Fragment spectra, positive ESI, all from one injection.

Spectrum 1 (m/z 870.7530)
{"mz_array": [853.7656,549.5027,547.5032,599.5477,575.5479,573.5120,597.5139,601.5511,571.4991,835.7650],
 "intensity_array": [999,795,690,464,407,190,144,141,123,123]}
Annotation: Best ion formula, uncertain: C55H100NO6+. Elutes at 1630 s.

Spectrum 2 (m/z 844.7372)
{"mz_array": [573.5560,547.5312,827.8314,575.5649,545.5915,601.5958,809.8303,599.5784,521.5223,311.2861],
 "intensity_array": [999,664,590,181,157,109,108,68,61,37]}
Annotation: Best ion formula, uncertain: C53H98NO6+. This scan alone may not settle the call. Elutes at 1615 s.

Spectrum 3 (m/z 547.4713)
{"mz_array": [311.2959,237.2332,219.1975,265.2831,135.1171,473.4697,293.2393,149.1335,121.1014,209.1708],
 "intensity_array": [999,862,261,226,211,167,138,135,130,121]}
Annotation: Best ion formula, uncertain: C35H63O4+. Elutes at 1604 s.

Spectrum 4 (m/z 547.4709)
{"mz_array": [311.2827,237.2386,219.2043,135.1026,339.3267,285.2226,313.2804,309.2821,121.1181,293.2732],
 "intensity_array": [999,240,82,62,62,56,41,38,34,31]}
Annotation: Composition C35H63O4+; not identified further. This scan alone may not settle the call. Some main peaks are unassigned, so the spectrum may be mixed. Elutes at 1613 s.

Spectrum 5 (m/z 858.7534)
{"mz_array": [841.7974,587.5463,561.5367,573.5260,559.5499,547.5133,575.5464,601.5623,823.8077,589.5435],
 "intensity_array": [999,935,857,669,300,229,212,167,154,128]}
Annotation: Best ion formula, uncertain: C54H100NO6+. This scan alone may not settle the call. Elutes at 1627 s.

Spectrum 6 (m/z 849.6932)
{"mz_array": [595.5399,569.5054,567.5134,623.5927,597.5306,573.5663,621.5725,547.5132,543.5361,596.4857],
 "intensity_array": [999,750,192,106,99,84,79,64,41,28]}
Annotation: Best ion formula, uncertain: C53H94NaO6+. Elutes at 1614 s.
Peak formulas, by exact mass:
  m/z 595.5399 C39H72NaO2+
  m/z 543.5361 C34H71O4+

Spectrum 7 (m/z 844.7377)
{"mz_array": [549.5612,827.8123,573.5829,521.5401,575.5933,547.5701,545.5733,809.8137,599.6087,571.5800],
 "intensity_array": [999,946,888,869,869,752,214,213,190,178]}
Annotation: Best ion formula, uncertain: C53H98NO6+. This scan alone may not settle the call. Elutes at 1624 s.

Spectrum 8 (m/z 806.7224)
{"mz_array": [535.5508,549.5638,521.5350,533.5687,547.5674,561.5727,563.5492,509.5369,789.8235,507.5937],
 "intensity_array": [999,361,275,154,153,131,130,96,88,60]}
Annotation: Best ion formula, uncertain: C50H96NO6+. Elutes at 1629 s.

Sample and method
Organism: Homo sapiens
MS platform: LTQ Orbitrap Velos
Study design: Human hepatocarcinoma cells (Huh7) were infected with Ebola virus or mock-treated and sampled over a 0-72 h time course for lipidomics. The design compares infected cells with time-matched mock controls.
Sample: treatment: mock infection (no virus); extract: chloroform/methanol lipid phase (MPLEx); method: lipidomics LC-MS/MS positive mode, LTQ Orbitrap Velos; time: 24 h; material: hepatocarcinoma cell line cells
Project: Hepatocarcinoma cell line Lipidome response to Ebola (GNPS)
Tags: omics, lipidomics, Ebola
